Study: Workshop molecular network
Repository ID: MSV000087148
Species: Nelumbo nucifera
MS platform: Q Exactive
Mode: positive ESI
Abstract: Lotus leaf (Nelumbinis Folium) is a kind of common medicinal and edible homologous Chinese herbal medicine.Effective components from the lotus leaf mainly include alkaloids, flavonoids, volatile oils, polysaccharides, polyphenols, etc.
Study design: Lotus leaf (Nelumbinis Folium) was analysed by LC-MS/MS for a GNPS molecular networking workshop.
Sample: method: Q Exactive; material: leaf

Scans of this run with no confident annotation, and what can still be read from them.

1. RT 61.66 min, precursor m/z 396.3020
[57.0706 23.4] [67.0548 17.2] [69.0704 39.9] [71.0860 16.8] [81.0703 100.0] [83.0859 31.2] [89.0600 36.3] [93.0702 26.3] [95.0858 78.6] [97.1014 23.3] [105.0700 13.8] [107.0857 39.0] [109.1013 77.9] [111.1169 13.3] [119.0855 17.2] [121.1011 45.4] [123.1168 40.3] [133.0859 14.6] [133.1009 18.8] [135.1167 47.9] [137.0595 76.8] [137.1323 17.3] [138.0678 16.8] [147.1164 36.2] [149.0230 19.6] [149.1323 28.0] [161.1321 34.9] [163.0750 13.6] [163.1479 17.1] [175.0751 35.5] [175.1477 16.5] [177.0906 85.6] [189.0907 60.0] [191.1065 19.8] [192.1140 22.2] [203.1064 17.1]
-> By mass alone: 163.1479 C12H19+, 149.1323 C11H17+, 149.0230 C8H5O3+, 137.1323 C10H17+, 135.1167 C10H15+, 133.1009 C10H13+, 133.0859 C6H13O3+, 123.1168 C9H15+, 121.1011 C9H13+, 119.0855 C9H11+, 111.1169 C8H15+, 109.1013 C8H13+, 107.0857 C8H11+, 105.0700 C8H9+, 97.1014 C7H13+, 95.0858 C7H11+, 93.0702 C7H9+, 89.0600 C4H9O2+, 83.0859 C6H11+, 81.0703 C6H9+, 71.0860 C5H11+, 69.0704 C5H9+, 67.0548 C5H7+. Possible markers: 149.0230 (phthalate), 89.0600 (polyethylene glycol unit).

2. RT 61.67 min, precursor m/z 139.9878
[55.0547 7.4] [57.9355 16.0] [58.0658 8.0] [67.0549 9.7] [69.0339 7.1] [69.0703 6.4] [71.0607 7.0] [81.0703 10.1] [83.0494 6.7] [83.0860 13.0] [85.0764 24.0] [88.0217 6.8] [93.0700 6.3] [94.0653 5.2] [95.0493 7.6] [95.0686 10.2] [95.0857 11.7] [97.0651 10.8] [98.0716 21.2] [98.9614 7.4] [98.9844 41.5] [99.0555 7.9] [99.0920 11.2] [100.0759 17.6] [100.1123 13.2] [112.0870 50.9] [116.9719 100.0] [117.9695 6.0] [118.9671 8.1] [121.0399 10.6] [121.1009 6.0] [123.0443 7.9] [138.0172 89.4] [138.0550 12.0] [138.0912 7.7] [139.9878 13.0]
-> Unassigned.

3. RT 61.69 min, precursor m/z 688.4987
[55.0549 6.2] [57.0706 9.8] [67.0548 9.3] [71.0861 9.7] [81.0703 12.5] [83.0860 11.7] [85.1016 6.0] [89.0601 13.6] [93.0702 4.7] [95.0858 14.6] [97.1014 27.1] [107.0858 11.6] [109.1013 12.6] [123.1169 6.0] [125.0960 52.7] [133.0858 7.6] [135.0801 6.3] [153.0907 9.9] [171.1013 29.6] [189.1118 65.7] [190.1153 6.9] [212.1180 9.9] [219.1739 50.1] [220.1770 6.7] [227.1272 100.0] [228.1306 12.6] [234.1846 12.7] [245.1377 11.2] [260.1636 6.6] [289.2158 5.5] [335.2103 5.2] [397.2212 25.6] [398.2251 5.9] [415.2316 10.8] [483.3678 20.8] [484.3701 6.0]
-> Best ion formula, uncertain: C37H70NO10+.
Annotated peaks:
  55.0549: C4H7+
  57.0706: C4H9+
  67.0548: C5H7+
  71.0861: C5H11+
  81.0703: C6H9+
  83.0860: C6H11+
  85.1016: C6H13+
  93.0702: C7H9+
  95.0858: C7H11+
  97.1014: C7H13+
  107.0858: C8H11+
  109.1013: C8H13+
  123.1169: C9H15+
  125.0960: C8H13O+
  135.0801: C9H11O+
  153.0907: C9H13O2+
  171.1013: C9H15O3+
  189.1118: C9H17O4+
  219.1739: C15H23O+
  227.1272: C12H19O4+
  234.1846: C15H24NO+
  245.1377: C12H21O5+
  289.2158: C19H29O2+
  483.3678: C28H51O6+

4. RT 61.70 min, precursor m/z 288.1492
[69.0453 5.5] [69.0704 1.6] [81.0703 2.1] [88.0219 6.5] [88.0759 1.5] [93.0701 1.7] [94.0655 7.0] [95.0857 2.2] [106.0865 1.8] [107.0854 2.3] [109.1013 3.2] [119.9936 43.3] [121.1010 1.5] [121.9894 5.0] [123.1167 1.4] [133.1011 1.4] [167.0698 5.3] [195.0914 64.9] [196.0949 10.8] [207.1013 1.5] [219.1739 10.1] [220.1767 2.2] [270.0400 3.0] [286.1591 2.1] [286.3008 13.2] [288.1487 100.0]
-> Tentatively Triphenylguanidine, c1ccc(N=C(Nc2ccccc2)Nc2ccccc2)cc1 or a related isomer (C19H17N3, [M+H]+).

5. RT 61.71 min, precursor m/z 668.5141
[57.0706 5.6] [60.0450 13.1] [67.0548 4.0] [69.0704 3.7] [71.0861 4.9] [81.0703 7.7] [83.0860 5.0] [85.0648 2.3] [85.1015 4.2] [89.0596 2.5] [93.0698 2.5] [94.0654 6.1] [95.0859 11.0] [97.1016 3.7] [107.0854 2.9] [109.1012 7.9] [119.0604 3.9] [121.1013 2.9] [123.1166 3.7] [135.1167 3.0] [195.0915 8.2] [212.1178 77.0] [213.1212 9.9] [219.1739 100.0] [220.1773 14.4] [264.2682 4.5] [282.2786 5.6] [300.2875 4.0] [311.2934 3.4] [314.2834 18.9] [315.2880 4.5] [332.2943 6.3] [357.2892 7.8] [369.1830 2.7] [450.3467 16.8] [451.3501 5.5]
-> By mass alone: 109.1012 C8H13+, 95.0859 C7H11+, 94.0654 C6H8N+, 81.0703 C6H9+.

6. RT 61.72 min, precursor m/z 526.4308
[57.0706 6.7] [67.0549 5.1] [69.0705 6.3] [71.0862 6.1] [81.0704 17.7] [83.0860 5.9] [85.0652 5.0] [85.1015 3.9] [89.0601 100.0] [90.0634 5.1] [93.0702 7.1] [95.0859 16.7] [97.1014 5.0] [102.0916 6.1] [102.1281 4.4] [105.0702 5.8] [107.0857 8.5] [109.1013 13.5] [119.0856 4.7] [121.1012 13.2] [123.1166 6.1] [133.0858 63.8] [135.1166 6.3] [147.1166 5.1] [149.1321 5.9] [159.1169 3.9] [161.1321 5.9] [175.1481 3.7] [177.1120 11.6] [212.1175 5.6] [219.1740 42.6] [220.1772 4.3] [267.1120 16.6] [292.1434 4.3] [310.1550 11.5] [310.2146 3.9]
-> Best ion formula, uncertain: C27H60NO8+. The call may need more than this one scan. Estimated probability 0.73.
Annotated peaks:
  57.0706: C4H9+
  67.0549: C5H7+
  69.0705: C5H9+
  71.0862: C5H11+
  81.0704: C6H9+
  83.0860: C6H11+
  85.0652: C5H9O+
  93.0702: C7H9+
  95.0859: C7H11+
  97.1014: C7H13+
  105.0702: C8H9+
  107.0857: C8H11+
  109.1013: C8H13+
  119.0856: C9H11+
  121.1012: C9H13+
  123.1166: C9H15+
  135.1166: C10H15+
  147.1166: C11H15+
  149.1321: C11H17+
  161.1321: C12H17+
  219.1740: C15H23O+
Chance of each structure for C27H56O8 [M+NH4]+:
  CCCCCCCCCCCCCOCCOCCOCCOCCOCCOCCOCCO, p=0.23
  CC(C)CCCCCCCCCCOCCOCCOCCOCCOCCOCCOCCO, p=0.06
  something else, p=0.71

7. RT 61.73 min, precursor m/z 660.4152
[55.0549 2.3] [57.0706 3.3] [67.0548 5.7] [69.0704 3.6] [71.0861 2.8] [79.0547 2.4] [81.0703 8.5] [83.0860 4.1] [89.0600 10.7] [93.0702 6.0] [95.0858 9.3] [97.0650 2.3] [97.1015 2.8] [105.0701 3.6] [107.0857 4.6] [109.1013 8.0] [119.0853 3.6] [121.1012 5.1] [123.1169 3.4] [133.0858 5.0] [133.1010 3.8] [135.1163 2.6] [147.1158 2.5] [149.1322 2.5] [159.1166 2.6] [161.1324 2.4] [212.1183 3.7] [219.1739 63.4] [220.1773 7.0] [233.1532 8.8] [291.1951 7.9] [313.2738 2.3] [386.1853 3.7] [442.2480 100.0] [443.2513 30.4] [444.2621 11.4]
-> By mass alone: 121.1012 C9H13+, 109.1013 C8H13+, 95.0858 C7H11+, 93.0702 C7H9+, 89.0600 C4H9O2+, 81.0703 C6H9+.

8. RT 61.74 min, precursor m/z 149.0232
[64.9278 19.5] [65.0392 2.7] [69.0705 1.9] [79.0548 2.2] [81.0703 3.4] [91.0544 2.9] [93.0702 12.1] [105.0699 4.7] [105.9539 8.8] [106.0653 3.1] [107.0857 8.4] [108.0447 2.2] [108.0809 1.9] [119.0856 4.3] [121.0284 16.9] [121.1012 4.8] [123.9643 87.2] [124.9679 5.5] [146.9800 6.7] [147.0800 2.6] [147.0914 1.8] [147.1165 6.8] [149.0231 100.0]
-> Best ion formula, uncertain: C8H5O3+.

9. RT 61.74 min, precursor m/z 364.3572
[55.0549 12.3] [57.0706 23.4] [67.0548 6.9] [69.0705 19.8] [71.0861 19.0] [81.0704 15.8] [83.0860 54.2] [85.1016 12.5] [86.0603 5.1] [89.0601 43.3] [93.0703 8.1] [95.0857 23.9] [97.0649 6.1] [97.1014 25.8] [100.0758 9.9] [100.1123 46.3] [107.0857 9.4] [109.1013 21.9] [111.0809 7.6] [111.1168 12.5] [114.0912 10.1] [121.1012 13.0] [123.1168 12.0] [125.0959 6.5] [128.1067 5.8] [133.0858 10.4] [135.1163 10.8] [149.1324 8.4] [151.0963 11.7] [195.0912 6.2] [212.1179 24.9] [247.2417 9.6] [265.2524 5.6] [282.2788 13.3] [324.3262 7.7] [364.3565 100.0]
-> C24H46NO+; most likely C24H45NO as [M+H]+. No structure assigned. Estimated probability 0.83.
Annotated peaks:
  55.0549: C4H7+
  57.0706: C4H9+
  67.0548: C5H7+
  69.0705: C5H9+
  71.0861: C5H11+
  81.0704: C6H9+
  83.0860: C6H11+
  85.1016: C6H13+
  86.0603: C4H8NO+
  93.0703: C7H9+
  95.0857: C7H11+
  97.0649: C6H9O+
  97.1014: C7H13+
  100.0758: C5H10NO+
  100.1123: C6H14N+
  107.0857: C8H11+
  109.1013: C8H13+
  111.0809: C7H11O+
  111.1168: C8H15+
  114.0912: C6H12NO+
  121.1012: C9H13+
  123.1168: C9H15+
  125.0959: C8H13O+
  128.1067: C7H14NO+
  135.1163: C10H15+
  149.1324: C11H17+
  247.2417: C18H31+ (C6H15NO lost)
  265.2524: C18H33O+ (C6H13N lost)
  282.2788: C18H36NO+ (C6H10 lost)
  324.3262: C21H42NO+ (C3H4 lost)
  364.3565: C24H46NO+ (precursor)

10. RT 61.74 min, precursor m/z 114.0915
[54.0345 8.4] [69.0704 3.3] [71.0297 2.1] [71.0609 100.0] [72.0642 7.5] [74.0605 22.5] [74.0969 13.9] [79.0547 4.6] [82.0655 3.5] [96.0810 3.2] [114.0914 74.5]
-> C6H12NO+; most likely C6H11NO as [M+H]+. No structure assigned.

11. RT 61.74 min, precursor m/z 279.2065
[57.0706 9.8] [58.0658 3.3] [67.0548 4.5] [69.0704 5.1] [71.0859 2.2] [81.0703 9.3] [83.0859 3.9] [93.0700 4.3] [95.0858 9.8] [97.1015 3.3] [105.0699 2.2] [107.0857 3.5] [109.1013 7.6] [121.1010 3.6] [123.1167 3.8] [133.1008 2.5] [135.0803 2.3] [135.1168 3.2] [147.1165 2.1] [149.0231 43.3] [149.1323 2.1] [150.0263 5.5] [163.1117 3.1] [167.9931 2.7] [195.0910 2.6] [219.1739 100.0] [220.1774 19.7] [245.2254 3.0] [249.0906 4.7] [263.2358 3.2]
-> Best ion formula, uncertain: C16H27N2O2+. Estimated probability 0.68.
Annotated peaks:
  57.0706: C4H9+
  67.0548: C5H7+
  69.0704: C5H9+
  81.0703: C6H9+ (C10H18N2O2 lost)
  93.0700: C7H9+ (C9H18N2O2 lost)
  95.0858: C7H11+ (C9H16N2O2 lost)
  109.1013: C8H13+ (C8H14N2O2 lost)
  219.1739: C15H23O+ (CH4N2O lost)
Chance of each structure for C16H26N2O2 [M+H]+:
  (3,5-ditert-butyl-4-hydroxyphenyl)methylurea, CC(C)(C)c1cc(CNC(N)=O)cc(C(C)(C)C)c1O, p=0.13
  CN(Cc1cc(C(C)(C)C)c(O)c(C(C)(C)C)c1)N=O (in silico), p=0.09
  something else, p=0.78

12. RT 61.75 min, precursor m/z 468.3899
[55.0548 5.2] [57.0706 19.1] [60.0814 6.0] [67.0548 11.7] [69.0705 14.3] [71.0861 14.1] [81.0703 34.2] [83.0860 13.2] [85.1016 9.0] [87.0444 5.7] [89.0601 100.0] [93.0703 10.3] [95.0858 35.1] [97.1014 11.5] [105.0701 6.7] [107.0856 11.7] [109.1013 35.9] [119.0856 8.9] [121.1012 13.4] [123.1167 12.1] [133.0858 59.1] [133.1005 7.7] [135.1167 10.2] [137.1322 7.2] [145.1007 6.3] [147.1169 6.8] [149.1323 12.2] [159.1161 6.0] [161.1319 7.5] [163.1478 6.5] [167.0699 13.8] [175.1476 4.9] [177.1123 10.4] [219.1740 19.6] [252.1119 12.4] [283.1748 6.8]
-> Best ion formula, uncertain: C24H54NO7+. The call may need more than this one scan. Estimated probability 0.58.
Annotated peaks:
  55.0548: C4H7+
  57.0706: C4H9+
  67.0548: C5H7+
  69.0705: C5H9+
  71.0861: C5H11+
  81.0703: C6H9+
  83.0860: C6H11+
  85.1016: C6H13+
  87.0444: C4H7O2+
  93.0703: C7H9+
  95.0858: C7H11+
  97.1014: C7H13+
  105.0701: C8H9+
  107.0856: C8H11+
  109.1013: C8H13+
  119.0856: C9H11+
  121.1012: C9H13+
  123.1167: C9H15+
  133.1005: C10H13+
  135.1167: C10H15+
  137.1322: C10H17+
  145.1007: C11H13+
  147.1169: C11H15+
  149.1323: C11H17+
  159.1161: C12H15+
  161.1319: C12H17+
  163.1478: C12H19+
  167.0699: C9H11O3+
  175.1476: C13H19+
  219.1740: C15H23O+
  283.1748: C12H27O7+ (C12H27N lost)

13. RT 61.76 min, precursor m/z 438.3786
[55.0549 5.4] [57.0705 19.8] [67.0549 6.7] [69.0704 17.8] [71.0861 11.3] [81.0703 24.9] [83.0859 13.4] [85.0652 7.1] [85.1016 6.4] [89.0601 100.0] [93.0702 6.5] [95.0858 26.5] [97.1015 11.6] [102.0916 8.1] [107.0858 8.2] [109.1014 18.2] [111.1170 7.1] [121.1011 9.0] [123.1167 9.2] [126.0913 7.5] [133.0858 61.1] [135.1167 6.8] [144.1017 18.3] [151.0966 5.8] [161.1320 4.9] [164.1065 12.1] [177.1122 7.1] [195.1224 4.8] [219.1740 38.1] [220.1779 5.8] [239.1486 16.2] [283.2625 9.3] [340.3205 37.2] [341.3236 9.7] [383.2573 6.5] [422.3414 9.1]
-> Best ion formula, uncertain: C23H52NO6+. Estimated probability 0.51.
Annotated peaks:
  55.0549: C4H7+
  57.0705: C4H9+
  67.0549: C5H7+
  69.0704: C5H9+
  71.0861: C5H11+
  81.0703: C6H9+
  83.0859: C6H11+
  85.0652: C5H9O+
  85.1016: C6H13+
  93.0702: C7H9+
  95.0858: C7H11+
  97.1015: C7H13+
  107.0858: C8H11+
  109.1014: C8H13+
  111.1170: C8H15+
  121.1011: C9H13+
  123.1167: C9H15+
  135.1167: C10H15+
  151.0966: C6H15O4+
  161.1320: C12H17+
  164.1065: C10H14NO+
  195.1224: C8H19O5+
  219.1740: C15H23O+
  239.1486: C10H23O6+ (C13H29N lost)
  340.3205: C21H42NO2+ (C2H10O4 lost)

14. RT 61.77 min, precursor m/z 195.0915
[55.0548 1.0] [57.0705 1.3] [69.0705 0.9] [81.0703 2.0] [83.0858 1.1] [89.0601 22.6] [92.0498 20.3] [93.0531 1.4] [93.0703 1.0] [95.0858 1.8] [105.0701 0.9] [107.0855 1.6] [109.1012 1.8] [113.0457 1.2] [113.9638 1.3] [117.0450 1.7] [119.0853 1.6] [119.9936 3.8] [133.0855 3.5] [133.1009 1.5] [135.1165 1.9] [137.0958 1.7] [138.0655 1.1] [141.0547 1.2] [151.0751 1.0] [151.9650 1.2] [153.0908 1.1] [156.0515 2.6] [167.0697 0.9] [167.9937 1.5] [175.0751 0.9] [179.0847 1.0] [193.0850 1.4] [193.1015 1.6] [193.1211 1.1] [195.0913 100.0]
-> Best ion formula, uncertain: C13H11N2+.

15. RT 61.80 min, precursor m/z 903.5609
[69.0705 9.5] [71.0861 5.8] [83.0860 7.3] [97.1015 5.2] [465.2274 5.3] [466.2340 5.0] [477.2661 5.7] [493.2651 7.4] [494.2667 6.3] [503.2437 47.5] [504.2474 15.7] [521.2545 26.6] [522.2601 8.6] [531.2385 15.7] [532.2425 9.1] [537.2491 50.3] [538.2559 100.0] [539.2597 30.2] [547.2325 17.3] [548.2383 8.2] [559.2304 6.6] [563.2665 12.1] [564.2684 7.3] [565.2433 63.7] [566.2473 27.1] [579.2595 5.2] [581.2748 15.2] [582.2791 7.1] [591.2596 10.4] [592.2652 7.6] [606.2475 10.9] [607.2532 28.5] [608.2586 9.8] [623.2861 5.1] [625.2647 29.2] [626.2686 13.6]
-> Tentatively C=Cc1c(C)c2cc3nc(c4c5nc(cc6[nH]c(cc1[nH]2)c(C)c6CC)C(C)=C5C(=O)OC4(O)C(=O)OC)C(CCC(=O)OCC=C(C)CCCC(C)CCCC(C)CCCC(C)C)C3C or a related isomer (C55H74N4O7, [M+H]+). Estimated probability 0.58.
Annotated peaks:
  69.0705: C5H9+
  71.0861: C5H11+
  83.0860: C6H11+
  97.1015: C7H13+
  465.2274: C28H33O6+
  466.2340: C26H32N3O5+
  477.2661: C31H33N4O+
  537.2491: C32H33N4O4+
  538.2559: C29H36N3O7+
  547.2325: C30H33N3O7+•
  563.2665: C34H35N4O4+
  579.2595: C34H35N4O5+
  581.2748: C34H37N4O5+
  591.2596: C35H35N4O5+
  623.2861: C36H39N4O6+
  625.2647: C35H37N4O7+
Chance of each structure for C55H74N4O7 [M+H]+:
  C=Cc1c(C)c2cc3nc(c4c5nc(cc6[nH]c(cc1[nH]2)c(C)c6CC)C(C)=C5C(=O)OC4(O)C(=O)OC)C(CCC(=O)OCC=C(C)CCCC(C)CCCC(C)CCCC(C)C)C3C, p=0.58
  something else, p=0.42

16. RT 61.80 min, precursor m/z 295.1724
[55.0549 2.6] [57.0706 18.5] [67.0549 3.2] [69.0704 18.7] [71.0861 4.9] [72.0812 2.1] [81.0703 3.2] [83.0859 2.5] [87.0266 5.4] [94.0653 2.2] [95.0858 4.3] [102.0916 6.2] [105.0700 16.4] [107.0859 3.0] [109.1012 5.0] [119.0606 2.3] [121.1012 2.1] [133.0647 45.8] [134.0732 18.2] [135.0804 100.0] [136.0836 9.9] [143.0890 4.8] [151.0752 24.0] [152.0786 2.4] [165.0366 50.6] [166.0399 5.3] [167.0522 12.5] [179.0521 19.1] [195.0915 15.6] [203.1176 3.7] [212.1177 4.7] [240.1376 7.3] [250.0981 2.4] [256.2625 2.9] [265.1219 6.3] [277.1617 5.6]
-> Best ion formula, uncertain: C17H27O2S+. A better scan would help confirm this. Estimated probability 0.78.
Annotated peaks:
  57.0706: C4H9+
  69.0704: C5H9+
  71.0861: C5H11+
  87.0266: C4H7S+
  95.0858: C7H11+
  105.0700: C8H9+ (C9H18O2S lost)
  109.1012: C8H13+ (C9H14O2S lost)
  133.0647: C9H9O+ (C8H18OS lost)
  134.0732: C9H10O+•
  135.0804: C9H11O+ (C8H16OS lost)
  143.0890: C8H15S+ (C9H12O2 lost)
  151.0752: C9H11O2+ (C8H16S lost)
  165.0366: C9H9OS+ (C8H18O lost)
  167.0522: C9H11OS+ (C8H16O lost)
  179.0521: C10H11OS+ (C7H16O lost)
  277.1617: C17H25OS+ (H2O lost)
